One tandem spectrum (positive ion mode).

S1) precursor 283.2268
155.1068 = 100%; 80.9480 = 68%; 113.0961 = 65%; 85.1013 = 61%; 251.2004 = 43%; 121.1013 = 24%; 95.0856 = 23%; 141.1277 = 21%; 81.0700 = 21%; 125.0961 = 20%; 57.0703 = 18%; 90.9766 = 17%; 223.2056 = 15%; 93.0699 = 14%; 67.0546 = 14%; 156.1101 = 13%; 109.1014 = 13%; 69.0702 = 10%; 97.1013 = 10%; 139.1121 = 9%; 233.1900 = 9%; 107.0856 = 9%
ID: Losses from the precursor: CH4O to 251.2004, C2H4O2 to 223.2056. Tentatively the lipid FA 16:2;O methyl ester (C17H30O3, [M+H]+). Eluted at 362 s.

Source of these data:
Species: Mus musculus
MS platform: Q Exactive
Study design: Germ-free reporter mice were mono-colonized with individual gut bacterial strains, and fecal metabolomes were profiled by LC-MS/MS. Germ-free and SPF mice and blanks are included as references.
Treatment: none (germ-free)
Genotype: germ-free
Material: feces
Data set: Mono-Colonized GF Reporter Mice
Accession: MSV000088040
